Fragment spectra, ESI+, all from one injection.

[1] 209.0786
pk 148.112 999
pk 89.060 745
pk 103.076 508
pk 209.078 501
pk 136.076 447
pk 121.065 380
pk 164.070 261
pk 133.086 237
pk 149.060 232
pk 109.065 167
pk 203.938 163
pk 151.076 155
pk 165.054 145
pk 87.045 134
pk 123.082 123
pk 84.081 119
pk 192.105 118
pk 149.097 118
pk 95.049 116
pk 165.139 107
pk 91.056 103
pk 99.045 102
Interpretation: By mass alone: 109.065 C7H9O+, 103.076 C5H11O2+, 95.049 C6H7O+, 89.060 C4H9O2+, 87.045 C4H7O2+. Often a marker: 89.060 (polyethylene glycol unit); isomers are possible. Retention 1.2 min.

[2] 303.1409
pk 303.141 999 = precursor
pk 151.039 210 = C8H7O3+
pk 123.044 79 = C7H7O2+
pk 116.071 43
pk 147.044 41 = C9H7O2+
pk 139.039 39 = C7H7O3+
pk 97.005 35
pk 111.021 33
pk 165.055 31 = C9H9O3+
pk 273.099 30
pk 200.168 27
pk 181.052 25
pk 85.030 21
pk 195.081 21
pk 193.053 20
pk 152.044 20
pk 207.068 17
pk 163.041 16
pk 143.072 14
pk 192.012 13
pk 125.061 9
Interpretation: Tentative composition C12H24NaO7+. This ion alone may not settle the call. Confidence 0.73. Retention 1.2 min.

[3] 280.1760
pk 86.061 999 = C4H8NO+
pk 87.045 824 = C4H7O2+
pk 280.176 820 = precursor
pk 120.081 764 = C8H10N+
pk 166.086 523 = C9H12NO2+
pk 89.060 300 = C4H9O2+
pk 235.109 253
pk 88.040 206 = C3H6NO2+
pk 221.094 184
pk 149.025 173
pk 146.119 137
pk 200.073 117
pk 112.077 72 = C6H10NO+
pk 186.971 65
pk 234.993 61
pk 114.093 56
pk 133.088 55
pk 175.099 55
pk 95.086 55 = C7H11+
pk 131.072 55
pk 85.030 52
pk 136.076 52 = C8H10NO+
Interpretation: Tentative composition C12H26NO6+. This ion alone may not settle the call. Confidence 0.50. Retention 1.2 min.

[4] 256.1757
pk 89.060 999 = C4H9O2+
pk 239.149 875 = C10H23O6+ (NH3 lost)
pk 133.086 717
pk 140.068 163
pk 240.152 107
pk 177.112 98
pk 151.097 71 = C6H15O4+
pk 134.089 57
pk 196.133 50
pk 195.122 49 = C8H19O5+ (C2H7NO lost)
pk 90.063 48
pk 239.126 47
Interpretation: [M+NH4]+ of C10H22O6, probably pentaethylene glycol, OCCOCCOCCOCCOCCO. Confidence 0.90. Retention 1.1 min.
Candidates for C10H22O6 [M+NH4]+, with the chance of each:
- pentaethylene glycol, OCCOCCOCCOCCOCCO 0.90
- something else 0.10

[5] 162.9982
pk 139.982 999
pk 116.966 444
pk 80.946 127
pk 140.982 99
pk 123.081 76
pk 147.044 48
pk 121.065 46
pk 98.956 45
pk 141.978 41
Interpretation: Likely inorganic or metal-containing ion. Confidence 0.80. Retention 1.2 min.

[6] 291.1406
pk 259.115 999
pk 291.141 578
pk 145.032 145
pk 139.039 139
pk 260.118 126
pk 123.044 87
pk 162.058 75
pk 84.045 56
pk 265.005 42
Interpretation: Precursor loses CH4O to 259.115. By mass alone: 123.044 C7H7O2+, 84.045 C4H6NO+. Retention 1.1 min.

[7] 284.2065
pk 239.149 999 = C10H23O6+ (C2H7N lost)
pk 89.060 511 = C4H9O2+
pk 133.086 466
pk 240.152 146
pk 177.112 83
pk 151.096 45 = C6H15O4+
Interpretation: [M+NH4]+ of C12H26O6; best candidate, uncertain: 3,6,9,12,15-Pentaoxaheptadecan-1-ol, CCOCCOCCOCCOCCOCCO. Confidence 0.55. Retention 1.1 min.
Candidates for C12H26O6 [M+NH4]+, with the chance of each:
- 3,6,9,12,15-Pentaoxaheptadecan-1-ol, CCOCCOCCOCCOCCOCCO 0.55
- something else 0.45

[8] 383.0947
pk 383.094 999 = precursor
pk 185.042 187 = C6H10NaO5+
pk 221.042 127 = C9H10NaO5+
pk 280.176 69
pk 140.070 38
pk 87.045 25 = C4H7O2+
pk 86.061 24
pk 181.052 11
pk 89.061 10
pk 323.186 9
pk 252.075 9
pk 222.050 9
pk 120.082 9
pk 239.152 9
pk 127.040 8
pk 184.076 8
Interpretation: Likely formula C15H20O10 ([M+Na]+, ion C15H20NaO10+). This scan alone may not settle the call. Confidence 0.75. Retention 1.0 min.

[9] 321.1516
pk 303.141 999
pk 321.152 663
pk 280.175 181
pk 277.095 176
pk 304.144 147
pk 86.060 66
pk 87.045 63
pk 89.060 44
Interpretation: Ranked ion formulas (unconfirmed): C18H25O3S+ (score 0.19, explains 39%). Precursor loses H2O to 303.141. By mass alone: 87.045 C4H7O2+, 86.060 C4H8NO+. Retention 1.1 min.

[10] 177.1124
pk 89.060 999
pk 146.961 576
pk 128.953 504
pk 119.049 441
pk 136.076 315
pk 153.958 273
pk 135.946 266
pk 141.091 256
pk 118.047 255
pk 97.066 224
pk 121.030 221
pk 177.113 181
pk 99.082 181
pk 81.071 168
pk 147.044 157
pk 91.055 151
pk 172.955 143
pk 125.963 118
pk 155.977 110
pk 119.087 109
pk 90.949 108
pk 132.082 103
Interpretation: Tentative composition C8H17O4+. Some main peaks are unassigned, so the spectrum may be mixed. Retention 1.0 min.

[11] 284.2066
pk 239.149 999 = C10H23O6+ (C2H7N lost)
pk 89.060 546 = C4H9O2+
pk 133.086 471
pk 240.152 146
pk 177.112 93
pk 151.096 44 = C6H15O4+
pk 134.089 41
Interpretation: [M+NH4]+ of C12H26O6; best candidate, uncertain: 3,6,9,12,15-Pentaoxaheptadecan-1-ol, CCOCCOCCOCCOCCOCCO. Confidence 0.55. Retention 1.0 min.
Candidates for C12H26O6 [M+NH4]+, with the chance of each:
- 3,6,9,12,15-Pentaoxaheptadecan-1-ol, CCOCCOCCOCCOCCOCCO 0.55
- something else 0.45

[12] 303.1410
pk 303.141 999 = precursor
pk 151.039 220 = C8H7O3+
pk 123.044 86 = C7H7O2+
pk 139.039 46 = C7H7O3+
pk 147.044 41 = C9H7O2+
pk 116.071 40
pk 165.055 33 = C9H9O3+
pk 137.060 31 = C8H9O2+
pk 181.052 29
pk 145.099 27
pk 152.044 24
pk 86.098 22
pk 193.053 21
pk 97.006 20
pk 163.041 20
pk 172.063 18
pk 253.884 16
pk 173.093 13
pk 111.021 12
pk 273.097 10
pk 85.029 10 = C4H5O2+
pk 259.118 10
Interpretation: Likely formula C12H24O7 ([M+Na]+, ion C12H24NaO7+). This ion alone may not settle the call. Confidence 0.76. Retention 1.1 min.

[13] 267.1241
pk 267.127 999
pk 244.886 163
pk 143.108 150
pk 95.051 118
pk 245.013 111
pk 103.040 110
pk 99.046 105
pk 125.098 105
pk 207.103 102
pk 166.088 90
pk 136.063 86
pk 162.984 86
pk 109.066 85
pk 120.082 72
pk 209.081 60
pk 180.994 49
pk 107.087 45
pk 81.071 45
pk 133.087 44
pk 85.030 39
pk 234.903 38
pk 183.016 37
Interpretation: Precursor loses C2H4O2 to 207.103. Retention 1.0 min.

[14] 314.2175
pk 87.045 999 = C4H7O2+
pk 219.122 246 = C10H19O5+ (C3H13NO2 lost)
pk 149.060 229 = C9H9O2+
pk 237.133 167 = C10H21O6+ (C3H11NO lost)
pk 131.070 162 = C6H11O3+
pk 175.096 133
pk 216.123 111 = C10H18NO4+ (C3H14O3 lost)
pk 89.060 73 = C4H9O2+
pk 114.093 54
pk 263.152 48
pk 105.035 44
pk 220.129 41
Interpretation: Tentative composition C13H32NO7+. The call may need more than this one scan. Confidence 0.65. Retention 1.1 min.
Candidates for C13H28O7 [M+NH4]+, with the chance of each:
- hexaethylene glycol monomethyl ether, COCCOCCOCCOCCOCCOCCO 0.18
- OCCCOCCOCCOCCOCCOCCO 0.04
- something else 0.78

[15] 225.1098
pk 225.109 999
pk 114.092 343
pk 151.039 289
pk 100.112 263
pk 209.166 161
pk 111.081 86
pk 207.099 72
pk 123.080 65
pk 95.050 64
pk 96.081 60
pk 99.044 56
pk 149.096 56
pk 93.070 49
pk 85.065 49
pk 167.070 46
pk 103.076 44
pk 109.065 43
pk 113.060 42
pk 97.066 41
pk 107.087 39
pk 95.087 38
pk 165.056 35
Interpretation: Tentative composition C10H18NaO4+. This scan alone may not settle the call. Retention 1.2 min.

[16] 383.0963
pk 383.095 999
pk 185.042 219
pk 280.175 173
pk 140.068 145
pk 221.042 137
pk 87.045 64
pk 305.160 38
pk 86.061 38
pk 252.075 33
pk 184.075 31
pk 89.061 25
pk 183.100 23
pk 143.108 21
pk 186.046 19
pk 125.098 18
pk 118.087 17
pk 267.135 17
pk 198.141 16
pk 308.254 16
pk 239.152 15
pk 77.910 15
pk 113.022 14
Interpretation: Tentative composition C15H20NaO10+. This scan alone may not settle the call. Retention 1.0 min.

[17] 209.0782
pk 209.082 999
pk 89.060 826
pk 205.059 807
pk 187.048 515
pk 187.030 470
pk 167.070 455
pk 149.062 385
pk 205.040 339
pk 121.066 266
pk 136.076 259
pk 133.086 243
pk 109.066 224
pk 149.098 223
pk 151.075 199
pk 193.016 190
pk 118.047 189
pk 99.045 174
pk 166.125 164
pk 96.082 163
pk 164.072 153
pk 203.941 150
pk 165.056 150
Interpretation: By mass alone: 99.045 C5H7O2+, 89.060 C4H9O2+. Often a marker: 89.060 (polyethylene glycol unit); isomers are possible. Retention 1.0 min.

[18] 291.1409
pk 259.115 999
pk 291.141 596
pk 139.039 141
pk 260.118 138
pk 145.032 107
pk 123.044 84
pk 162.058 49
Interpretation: Ranked ion formulas (unconfirmed): C17H23O2S+ (score 0.20, explains 48%). Precursor loses CH4O to 259.115. By mass alone: 123.044 C7H7O2+. Retention 1.2 min.

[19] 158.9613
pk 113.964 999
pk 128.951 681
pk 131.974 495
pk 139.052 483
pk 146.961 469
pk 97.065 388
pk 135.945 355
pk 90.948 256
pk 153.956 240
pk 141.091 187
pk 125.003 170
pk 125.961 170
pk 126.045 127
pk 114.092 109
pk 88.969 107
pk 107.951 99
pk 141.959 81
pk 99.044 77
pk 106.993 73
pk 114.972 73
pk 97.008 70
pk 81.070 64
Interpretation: Likely inorganic or metal-containing ion. Confidence 0.80. Retention 1.0 min.

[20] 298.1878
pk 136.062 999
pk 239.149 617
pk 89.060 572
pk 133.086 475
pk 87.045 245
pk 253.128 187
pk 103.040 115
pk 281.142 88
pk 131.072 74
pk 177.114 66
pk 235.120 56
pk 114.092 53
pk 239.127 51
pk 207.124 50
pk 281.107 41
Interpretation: By mass alone: 89.060 C4H9O2+. Often a marker: 89.060 (polyethylene glycol unit); isomers are possible. Retention 1.0 min.

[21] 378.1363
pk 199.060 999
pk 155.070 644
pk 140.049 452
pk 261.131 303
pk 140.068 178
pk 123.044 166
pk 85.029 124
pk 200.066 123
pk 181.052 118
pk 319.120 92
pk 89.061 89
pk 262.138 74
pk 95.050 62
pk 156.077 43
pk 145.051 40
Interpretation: By mass alone: 123.044 C7H7O2+, 85.029 C4H5O2+. Retention 1.0 min.

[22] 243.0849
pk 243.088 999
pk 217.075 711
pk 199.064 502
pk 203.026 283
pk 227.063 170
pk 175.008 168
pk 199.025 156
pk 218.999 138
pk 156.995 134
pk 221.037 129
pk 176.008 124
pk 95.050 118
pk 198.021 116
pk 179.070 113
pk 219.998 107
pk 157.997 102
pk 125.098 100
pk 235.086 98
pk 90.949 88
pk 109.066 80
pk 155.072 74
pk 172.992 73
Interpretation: Precursor loses CH2O2 + H2O to 179.070. By mass alone: 95.050 C6H7O+. Retention 0.9 min.

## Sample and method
Organism or sample type: Homo sapiens
Mass spectrometer: Q Exactive
Preparation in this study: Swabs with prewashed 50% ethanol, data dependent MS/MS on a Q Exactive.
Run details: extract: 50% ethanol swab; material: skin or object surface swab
Project: MS Group 4 Person 4.1 through 4.4
